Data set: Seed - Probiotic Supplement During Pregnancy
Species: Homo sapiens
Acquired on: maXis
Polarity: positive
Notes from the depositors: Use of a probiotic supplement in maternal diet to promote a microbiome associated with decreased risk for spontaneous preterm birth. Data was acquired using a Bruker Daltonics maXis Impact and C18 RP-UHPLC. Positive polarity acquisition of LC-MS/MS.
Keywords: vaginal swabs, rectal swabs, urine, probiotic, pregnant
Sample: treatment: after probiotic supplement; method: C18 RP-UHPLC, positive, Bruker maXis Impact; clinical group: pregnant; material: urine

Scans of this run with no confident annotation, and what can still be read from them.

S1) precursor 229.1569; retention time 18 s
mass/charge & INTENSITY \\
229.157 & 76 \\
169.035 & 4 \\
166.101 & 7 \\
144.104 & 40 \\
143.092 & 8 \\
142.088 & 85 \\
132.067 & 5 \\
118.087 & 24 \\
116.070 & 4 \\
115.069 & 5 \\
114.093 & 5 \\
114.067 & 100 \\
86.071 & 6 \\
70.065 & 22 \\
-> [M]+ of C11H21N2O3; best candidate, uncertain: Tmap, CC(C(=O)N1CCCC1C(=O)[O-])[N+](C)(C)C. This scan alone may not settle the call.
Possible structures (probability): Tmap, CC(C(=O)N1CCCC1C(=O)[O-])[N+](C)(C)C as [M]+ (0.59); C[N+](C)(C)CCC(=O)N1CCCC1C(=O)O as [M]+ (in silico) (0.03); none of these (0.38)
Assigned peaks: 229.157: C11H21N2O3+ (precursor); 144.104: C7H14NO2+ (loss of C4H7NO); 142.088: C7H12NO2+ (loss of C4H9NO); 132.067: C5H10NO3+ (loss of C6H11N); 118.087: C5H12NO2+; 114.093: C6H12NO+; 70.065: C4H8N+

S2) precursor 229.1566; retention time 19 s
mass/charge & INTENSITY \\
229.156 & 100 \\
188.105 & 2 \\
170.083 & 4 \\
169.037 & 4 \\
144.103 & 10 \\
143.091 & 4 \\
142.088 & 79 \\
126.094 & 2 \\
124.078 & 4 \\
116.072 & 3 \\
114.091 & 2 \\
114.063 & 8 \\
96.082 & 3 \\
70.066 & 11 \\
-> [M]+ of C11H21N2O3; best candidate, uncertain: Tmap, CC(C(=O)N1CCCC1C(=O)[O-])[N+](C)(C)C.
Possible structures (probability): Tmap, CC(C(=O)N1CCCC1C(=O)[O-])[N+](C)(C)C as [M]+ (0.65); C[N+](C)(C)CCC(=O)N1CCCC1C(=O)O as [M]+ (in silico) (0.03); none of these (0.32)
Assigned peaks: 229.156: C11H21N2O3+ (precursor); 170.083: C8H12NO3+ (loss of C3H9N); 144.103: C7H14NO2+ (loss of C4H7NO); 142.088: C7H12NO2+ (loss of C4H9NO); 124.078: C7H10NO+; 96.082: C6H10N+; 70.066: C4H8N+

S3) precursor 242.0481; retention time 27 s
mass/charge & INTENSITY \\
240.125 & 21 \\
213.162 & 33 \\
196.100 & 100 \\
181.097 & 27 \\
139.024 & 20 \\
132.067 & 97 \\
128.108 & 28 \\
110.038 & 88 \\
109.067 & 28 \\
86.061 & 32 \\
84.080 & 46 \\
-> Likely formula C8H13NO4S ([M+Na]+, ion C8H13NNaO4S+). Another ion of the same compound would help confirm this.
Assigned peaks: 132.067: C5H10NO3+; 109.067: C7H9O+; 86.061: C4H8NO+; 84.080: C5H10N+

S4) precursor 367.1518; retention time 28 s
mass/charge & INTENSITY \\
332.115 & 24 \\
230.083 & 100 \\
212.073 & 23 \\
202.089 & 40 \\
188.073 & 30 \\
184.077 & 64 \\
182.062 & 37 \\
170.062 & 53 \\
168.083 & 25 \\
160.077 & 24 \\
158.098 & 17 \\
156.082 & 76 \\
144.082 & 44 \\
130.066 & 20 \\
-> Possibly a dimer of the ion at 184.077. Precursor loses H2O + NH3 to 332.115. Ranked ion formulas (unconfirmed): C17H23N2O7+ (96% of fragment height); C18H27N2O2S2+ (100% of fragment height). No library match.

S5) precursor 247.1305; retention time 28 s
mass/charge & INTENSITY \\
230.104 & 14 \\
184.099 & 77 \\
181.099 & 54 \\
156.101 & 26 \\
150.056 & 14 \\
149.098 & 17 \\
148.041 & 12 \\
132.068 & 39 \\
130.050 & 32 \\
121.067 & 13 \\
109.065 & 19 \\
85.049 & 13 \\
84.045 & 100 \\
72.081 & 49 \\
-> [M+H]+ of C10H18N2O5; best candidate, uncertain: gamma-glutamylvaline, CC(C)C(NC(=O)CCC(N)C(=O)O)C(=O)O.
Possible structures for C10H18N2O5 [M+H]+ (probability): gamma-glutamylvaline, CC(C)C(NC(=O)CCC(N)C(=O)O)C(=O)O (0.50); 2-amino-5-[[(1S)-1-carboxybutyl]amino]-5-oxopentanoic acid, CCCC(NC(=O)CCC(N)C(=O)O)C(=O)O (0.04); H-glu-val-oh, CC(C)C(NC(=O)C(N)CCC(=O)O)C(=O)O (0.03); none of these (0.43)
Assigned peaks: 230.104: C10H16NO5+ (loss of NH3); 184.099: C9H14NO3+ (loss of CH5NO2); 181.099: C9H13N2O2+ (loss of CH6O3); 150.056: C8H8NO2+ (loss of C2H11NO3); 148.041: C8H6NO2+ (loss of C2H13NO3); 132.068: C5H10NO3+; 130.050: C5H8NO3+; 121.067: C8H9O+; 109.065: C7H9O+; 84.045: C4H6NO+; 72.081: C4H10N+

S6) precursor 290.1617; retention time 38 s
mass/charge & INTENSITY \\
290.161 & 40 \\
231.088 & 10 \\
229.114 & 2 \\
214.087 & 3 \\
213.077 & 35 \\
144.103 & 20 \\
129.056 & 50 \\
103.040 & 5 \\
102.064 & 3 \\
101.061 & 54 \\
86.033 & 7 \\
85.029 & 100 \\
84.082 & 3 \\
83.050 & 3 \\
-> Tentatively the lipid CAR 6:1;O2 (C13H23NO6, [M+H]+).
Assigned peaks: 290.161: C13H24NO6+ (precursor); 231.088: C10H15O6+ (loss of C3H9N); 213.077: C10H13O5+ (loss of C3H11NO); 144.103: C7H14NO2+; 129.056: C6H9O3+; 103.040: C4H7O3+; 101.061: C5H9O2+; 85.029: C4H5O2+

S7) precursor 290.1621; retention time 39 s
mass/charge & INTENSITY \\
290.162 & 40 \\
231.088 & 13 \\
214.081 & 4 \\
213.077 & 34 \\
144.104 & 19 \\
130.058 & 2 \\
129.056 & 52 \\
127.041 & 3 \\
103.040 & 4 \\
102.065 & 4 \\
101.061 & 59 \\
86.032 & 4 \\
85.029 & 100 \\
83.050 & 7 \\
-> Tentatively the lipid CAR 6:1;O2 (C13H23NO6, [M+H]+).
Assigned peaks: 290.162: C13H24NO6+ (precursor); 231.088: C10H15O6+ (loss of C3H9N); 213.077: C10H13O5+ (loss of C3H11NO); 144.104: C7H14NO2+; 129.056: C6H9O3+; 103.040: C4H7O3+; 101.061: C5H9O2+; 85.029: C4H5O2+; 83.050: C5H7O+

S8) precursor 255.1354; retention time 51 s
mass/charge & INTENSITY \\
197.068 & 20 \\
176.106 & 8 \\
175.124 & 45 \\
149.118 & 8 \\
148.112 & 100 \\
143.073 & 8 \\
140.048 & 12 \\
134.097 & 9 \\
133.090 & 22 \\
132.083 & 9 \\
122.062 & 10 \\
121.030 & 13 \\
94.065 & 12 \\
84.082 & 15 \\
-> Likely formula C12H18N2O4 ([M+H]+, ion C12H19N2O4+).
Possible structures for C12H18N2O4 [M+H]+ (probability): pyrraline, NC(CCCCn1c(C=O)ccc1CO)C(=O)O (0.30); none of these (0.70)
Assigned peaks: 175.124: C11H15N2+ (loss of CH4O4); 148.112: C10H14N+; 143.073: C7H11O3+; 134.097: C9H12N+; 132.083: C9H10N+; 122.062: C7H8NO+; 121.030: C7H5O2+; 94.065: C6H8N+; 84.082: C5H10N+

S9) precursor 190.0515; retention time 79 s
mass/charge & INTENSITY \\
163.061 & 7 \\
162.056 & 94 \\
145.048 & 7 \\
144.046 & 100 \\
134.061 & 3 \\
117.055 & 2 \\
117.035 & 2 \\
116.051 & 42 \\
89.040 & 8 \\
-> [M+H]+ of C10H7NO3, probably Kynurenic acid, O=C(O)c1cc(=O)c2ccccc2[nH]1. Class: Quinolines and derivatives.
Possible structures for C10H7NO3 [M+H]+ (probability): Kynurenic acid, O=C(O)c1cc(=O)c2ccccc2[nH]1 (0.78); 8-hydroxy-2-quinolinecarboxylic acid, O=C(O)c1ccc2cccc(O)c2n1 (0.05); none of these (0.17)
Assigned peaks: 162.056: C9H8NO2+ (loss of CO); 144.046: C9H6NO+ (loss of CH2O2); 116.051: C8H6N+ (loss of C2H2O3); 89.040: C7H5+

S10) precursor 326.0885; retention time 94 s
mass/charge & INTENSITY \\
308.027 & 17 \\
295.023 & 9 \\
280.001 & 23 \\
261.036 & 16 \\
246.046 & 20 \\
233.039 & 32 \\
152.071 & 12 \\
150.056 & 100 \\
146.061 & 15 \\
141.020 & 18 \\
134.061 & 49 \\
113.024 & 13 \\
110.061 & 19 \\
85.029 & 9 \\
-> Likely formula C14H15NO8 ([M+H]+, ion C14H16NO8+). Class: Organooxygen compounds.
Assigned peaks: 152.071: C8H10NO2+; 150.056: C8H8NO2+; 146.061: C9H8NO+; 141.020: C6H5O4+; 134.061: C8H8NO+; 113.024: C5H5O3+; 110.061: C6H8NO+; 85.029: C4H5O2+

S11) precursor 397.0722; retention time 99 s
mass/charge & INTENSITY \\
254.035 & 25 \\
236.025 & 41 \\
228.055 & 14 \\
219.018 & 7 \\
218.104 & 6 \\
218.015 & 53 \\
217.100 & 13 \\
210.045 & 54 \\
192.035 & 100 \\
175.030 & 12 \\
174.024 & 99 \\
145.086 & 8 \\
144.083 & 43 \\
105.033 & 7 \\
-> Ranked ion formulas (unconfirmed): C16H17N2O8S+ (97% of fragment height). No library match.

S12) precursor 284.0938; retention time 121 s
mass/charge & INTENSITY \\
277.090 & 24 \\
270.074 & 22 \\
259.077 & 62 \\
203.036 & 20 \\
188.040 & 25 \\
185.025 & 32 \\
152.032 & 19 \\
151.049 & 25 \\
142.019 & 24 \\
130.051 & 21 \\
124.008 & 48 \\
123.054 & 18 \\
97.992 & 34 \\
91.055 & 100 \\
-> Formula: undetermined. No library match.

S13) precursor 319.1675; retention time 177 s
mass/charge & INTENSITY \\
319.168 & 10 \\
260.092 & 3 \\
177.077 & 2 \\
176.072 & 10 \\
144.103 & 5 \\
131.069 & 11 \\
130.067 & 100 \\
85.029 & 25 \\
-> [M+H]+ of C17H22N2O4; best candidate, uncertain: C[N+](C)(C)CC(CC(=O)[O-])OC(=O)Cc1c[nH]c2ccccc12.
Possible structures for C17H22N2O4 [M+H]+ (probability): C[N+](C)(C)CC(CC(=O)[O-])OC(=O)Cc1c[nH]c2ccccc12 (0.64); none of these (0.36)
Assigned peaks: 319.168: C17H23N2O4+ (precursor); 176.072: C10H10NO2+; 144.103: C7H14NO2+; 130.067: C9H8N+; 85.029: C4H5O2+

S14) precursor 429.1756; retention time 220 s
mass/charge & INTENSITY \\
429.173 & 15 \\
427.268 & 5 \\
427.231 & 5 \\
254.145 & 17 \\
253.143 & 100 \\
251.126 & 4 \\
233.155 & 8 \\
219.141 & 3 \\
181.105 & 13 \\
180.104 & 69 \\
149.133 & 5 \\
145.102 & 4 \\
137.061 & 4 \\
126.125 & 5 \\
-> Composition C18H30NaO10+; not identified further. This scan alone may not settle the call.
Assigned peaks: 429.173: C18H30NaO10+ (precursor); 253.143: C12H22NaO4+; 251.126: C12H20NaO4+; 149.133: C11H17+

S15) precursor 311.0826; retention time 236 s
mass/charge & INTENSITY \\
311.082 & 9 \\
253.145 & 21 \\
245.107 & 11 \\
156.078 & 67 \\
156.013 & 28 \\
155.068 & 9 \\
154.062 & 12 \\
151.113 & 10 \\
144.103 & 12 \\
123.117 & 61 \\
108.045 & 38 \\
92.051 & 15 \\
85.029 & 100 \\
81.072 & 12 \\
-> [M+H]+ of C12H14N4O4S; best candidate, uncertain: Sulfadimethoxine, COc1cc(NS(=O)(=O)c2ccc(N)cc2)nc(OC)n1. Class: Benzene and substituted derivatives.
Possible structures for C12H14N4O4S [M+H]+ (probability): Sulfadimethoxine, COc1cc(NS(=O)(=O)c2ccc(N)cc2)nc(OC)n1 (0.57); sulphamoprine, COc1cc(OC)nc(NS(=O)(=O)c2ccc(N)cc2)n1 (0.15); Sulfadoxine, COc1ncnc(NS(=O)(=O)c2ccc(N)cc2)c1OC (0.10); none of these (0.18)
Assigned peaks: 311.082: C12H15N4O4S+ (precursor); 245.107: C12H13N4O2+ (loss of H2O2S); 156.078: C6H10N3O2+; 156.013: C6H6NO2S+; 154.062: C6H8N3O2+; 151.113: C10H15O+; 123.117: C9H15+; 108.045: C6H6NO+; 92.051: C6H6N+; 85.029: C4H5O2+; 81.072: C6H9+

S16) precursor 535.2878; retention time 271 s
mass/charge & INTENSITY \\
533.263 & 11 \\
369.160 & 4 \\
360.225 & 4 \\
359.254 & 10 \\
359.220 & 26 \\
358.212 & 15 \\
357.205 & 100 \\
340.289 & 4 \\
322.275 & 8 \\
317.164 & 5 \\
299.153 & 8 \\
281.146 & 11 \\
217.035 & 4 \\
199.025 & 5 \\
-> Precursor loses C6H8O6 to 359.254. Ranked ion formulas (unconfirmed): C28H43N2O6S+ (92% of fragment height). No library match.

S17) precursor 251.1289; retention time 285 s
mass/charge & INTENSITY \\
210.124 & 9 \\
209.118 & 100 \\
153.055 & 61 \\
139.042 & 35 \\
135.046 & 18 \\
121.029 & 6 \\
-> Likely formula C14H18O4 ([M+H]+, ion C14H19O4+).
Assigned peaks: 209.118: C12H17O3+ (loss of C2H2O); 153.055: C8H9O3+ (loss of C6H10O); 139.042: C7H7O3+; 135.046: C8H7O2+; 121.029: C7H5O2+

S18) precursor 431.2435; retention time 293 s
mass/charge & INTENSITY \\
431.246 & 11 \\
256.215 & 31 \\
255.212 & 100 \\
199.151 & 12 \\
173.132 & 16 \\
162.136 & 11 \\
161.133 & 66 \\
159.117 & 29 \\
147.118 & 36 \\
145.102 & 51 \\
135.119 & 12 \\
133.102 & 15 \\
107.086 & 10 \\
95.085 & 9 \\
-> [M+H-2H2O]+ of C25H38O8; probably Androsterone glucuronide, CC12CCC3C(CCC4CC(OC5OC(C(=O)O)C(O)C(O)C5O)CCC43C)C1CCC2=O or a near isomer. Class: Steroids and steroid derivatives.
Possible structures for C25H38O8 [M+H-2H2O]+ (probability): Androsterone glucuronide, CC12CCC3C(CCC4CC(OC5OC(C(=O)O)C(O)C(O)C5O)CCC43C)C1CCC2=O (0.82); 5alpha-dihydrotestosterone 17-O-(beta-glucuronate), CC12CCC(=O)CC1CCC1C2CCC2(C)C(OC3OC(C(=O)O)C(O)C(O)C3O)CCC12 (0.06); none of these (0.12)
Assigned peaks: 431.246: C25H35O6+ (precursor); 255.212: C19H27+; 199.151: C15H19+; 173.132: C13H17+; 161.133: C12H17+; 159.117: C12H15+; 147.118: C11H15+; 145.102: C11H13+; 135.119: C10H15+; 133.102: C10H13+; 107.086: C8H11+; 95.085: C7H11+

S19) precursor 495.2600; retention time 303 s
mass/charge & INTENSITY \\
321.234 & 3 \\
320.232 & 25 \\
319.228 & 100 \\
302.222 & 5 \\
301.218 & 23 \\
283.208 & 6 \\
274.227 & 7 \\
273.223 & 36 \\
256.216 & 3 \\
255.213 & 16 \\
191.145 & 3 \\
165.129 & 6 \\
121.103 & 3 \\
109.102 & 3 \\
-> Tentative composition C26H39O9+.
Possible structures for C26H38O9 [M+H]+ (probability): CC12CCC3C(CCC4C(C)(C(=O)OC5OC(C(=O)O)C(O)C(O)C5O)CCCC34C)(CC1=O)C2 (in silico) (0.11); none of these (0.89)
Assigned peaks: 319.228: C20H31O3+; 301.218: C20H29O2+; 283.208: C20H27O+; 273.223: C19H29O+; 255.213: C19H27+; 165.129: C11H17O+

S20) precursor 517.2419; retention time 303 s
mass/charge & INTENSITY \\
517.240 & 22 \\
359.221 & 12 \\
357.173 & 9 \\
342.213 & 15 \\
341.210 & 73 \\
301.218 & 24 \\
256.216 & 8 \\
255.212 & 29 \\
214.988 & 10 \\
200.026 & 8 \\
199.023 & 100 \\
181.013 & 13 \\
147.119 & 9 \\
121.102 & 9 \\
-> Likely formula C26H38O9 ([M+Na]+, ion C26H38NaO9+). Another ion of the same compound would help confirm this.
Assigned peaks: 517.240: C26H38NaO9+ (precursor); 341.210: C20H30NaO3+; 199.023: C6H8NaO6+; 147.119: C11H15+; 121.102: C9H13+

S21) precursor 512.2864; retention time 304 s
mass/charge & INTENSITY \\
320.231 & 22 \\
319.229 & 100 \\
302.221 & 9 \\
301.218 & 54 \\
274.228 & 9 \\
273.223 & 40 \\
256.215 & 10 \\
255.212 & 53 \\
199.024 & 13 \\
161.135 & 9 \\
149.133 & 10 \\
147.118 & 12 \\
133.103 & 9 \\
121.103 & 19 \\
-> Likely formula C26H38O9 ([M+NH4]+, ion C26H42NO9+).
Assigned peaks: 319.229: C20H31O3+; 301.218: C20H29O2+; 273.223: C19H29O+; 255.212: C19H27+; 199.024: C8H7O6+; 161.135: C12H17+; 149.133: C11H17+; 147.118: C11H15+; 133.103: C10H13+; 121.103: C9H13+

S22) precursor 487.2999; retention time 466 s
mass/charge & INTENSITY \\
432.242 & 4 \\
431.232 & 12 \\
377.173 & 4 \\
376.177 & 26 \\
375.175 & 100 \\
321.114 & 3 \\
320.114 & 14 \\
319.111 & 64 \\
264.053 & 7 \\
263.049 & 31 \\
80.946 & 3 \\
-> [M+H]+ of C29H43O4P; best candidate, uncertain: CC(C)(C)c1cc2c(c(C(C)(C)C)c1)OP(=O)(O)Oc1c(cc(C(C)(C)C)cc1C(C)(C)C)C2.
Possible structures for C29H43O4P [M+H]+ (probability): CC(C)(C)c1cc2c(c(C(C)(C)C)c1)OP(=O)(O)Oc1c(cc(C(C)(C)C)cc1C(C)(C)C)C2 (0.53); CC(C)(C)c1ccc2c(C(C)(C)C)c1Cc1c(C(C)(C)C)ccc(c1C(C)(C)C)OP(=O)(O)O2 (0.04); COP1(=O)Oc2c(cc(C(C)(C)C)cc2C(C)(C)C)-c2cc(C(C)(C)C)cc(C(C)(C)C)c2O1 (0.04); CC(C)(C)c1cc2c(c(C(C)(C)C)c1)Cc1c(cc(C(C)(C)C)cc1C(C)(C)C)OP(=O)(O)O2 (0.04); none of these (0.35)
Assigned peaks: 375.175: C21H28O4P+; 319.111: C17H20O4P+

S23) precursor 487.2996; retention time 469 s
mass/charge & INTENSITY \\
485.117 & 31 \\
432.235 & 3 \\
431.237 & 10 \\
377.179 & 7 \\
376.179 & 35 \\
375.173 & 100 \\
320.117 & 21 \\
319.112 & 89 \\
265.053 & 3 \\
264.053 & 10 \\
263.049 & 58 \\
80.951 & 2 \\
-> [M+H]+ of C29H43O4P; best candidate, uncertain: CC(C)(C)c1cc2c(c(C(C)(C)C)c1)OP(=O)(O)Oc1c(cc(C(C)(C)C)cc1C(C)(C)C)C2.
Possible structures for C29H43O4P [M+H]+ (probability): CC(C)(C)c1cc2c(c(C(C)(C)C)c1)OP(=O)(O)Oc1c(cc(C(C)(C)C)cc1C(C)(C)C)C2 (0.58); none of these (0.42)
Assigned peaks: 431.237: C25H36O4P+ (loss of C4H8); 375.173: C21H28O4P+; 319.112: C17H20O4P+

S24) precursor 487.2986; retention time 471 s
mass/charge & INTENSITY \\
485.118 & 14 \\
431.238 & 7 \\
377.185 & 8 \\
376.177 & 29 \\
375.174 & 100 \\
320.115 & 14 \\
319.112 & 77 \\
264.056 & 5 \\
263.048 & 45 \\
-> [M+H]+ of C29H43O4P; best candidate, uncertain: CC(C)(C)c1cc2c(c(C(C)(C)C)c1)OP(=O)(O)Oc1c(cc(C(C)(C)C)cc1C(C)(C)C)C2.
Possible structures for C29H43O4P [M+H]+ (probability): CC(C)(C)c1cc2c(c(C(C)(C)C)c1)OP(=O)(O)Oc1c(cc(C(C)(C)C)cc1C(C)(C)C)C2 (0.58); none of these (0.42)
Assigned peaks: 431.238: C25H36O4P+ (loss of C4H8); 375.174: C21H28O4P+; 319.112: C17H20O4P+; 263.048: C13H12O4P+

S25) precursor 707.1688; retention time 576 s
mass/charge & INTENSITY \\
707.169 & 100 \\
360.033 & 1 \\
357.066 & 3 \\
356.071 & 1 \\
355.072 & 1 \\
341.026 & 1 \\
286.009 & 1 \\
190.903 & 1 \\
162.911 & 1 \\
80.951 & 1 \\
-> Reads as siloxane background ion. This scan alone may not settle the call.

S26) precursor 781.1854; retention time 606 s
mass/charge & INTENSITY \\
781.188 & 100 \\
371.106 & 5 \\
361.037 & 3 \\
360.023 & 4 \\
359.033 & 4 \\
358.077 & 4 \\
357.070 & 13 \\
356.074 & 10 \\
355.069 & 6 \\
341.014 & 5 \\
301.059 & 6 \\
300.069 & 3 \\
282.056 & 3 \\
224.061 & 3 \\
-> Reads as siloxane background ion. This scan alone may not settle the call.

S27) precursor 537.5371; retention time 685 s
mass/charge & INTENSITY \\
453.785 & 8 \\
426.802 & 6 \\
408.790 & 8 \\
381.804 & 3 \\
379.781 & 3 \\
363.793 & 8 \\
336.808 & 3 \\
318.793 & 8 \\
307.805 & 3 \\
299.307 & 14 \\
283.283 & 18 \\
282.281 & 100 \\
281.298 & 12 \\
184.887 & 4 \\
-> [M+H]+ of C34H68N2O2; a weak lead is N-[2-(hexadecanoylamino)ethyl]hexadecanamide, CCCCCCCCCCCCCCCC(=O)NCCNC(=O)CCCCCCCCCCCCCCC or something close to it. This scan alone may not settle the call.
Possible structures for C34H68N2O2 [M+H]+ (probability): N-[2-(hexadecanoylamino)ethyl]hexadecanamide, CCCCCCCCCCCCCCCC(=O)NCCNC(=O)CCCCCCCCCCCCCCC (0.68); none of these (0.32)
Assigned peaks: 299.307: C18H39N2O+; 282.281: C18H36NO+; 281.298: C18H37N2+

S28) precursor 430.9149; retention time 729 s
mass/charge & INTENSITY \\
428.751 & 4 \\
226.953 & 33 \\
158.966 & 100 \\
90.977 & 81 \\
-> Reads as inorganic or metal-containing ion.

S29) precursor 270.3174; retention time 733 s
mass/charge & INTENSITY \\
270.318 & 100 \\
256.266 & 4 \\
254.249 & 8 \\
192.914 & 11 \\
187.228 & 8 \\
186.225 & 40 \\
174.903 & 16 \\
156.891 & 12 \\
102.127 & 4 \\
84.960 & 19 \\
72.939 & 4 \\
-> Tentative composition C18H40N+.
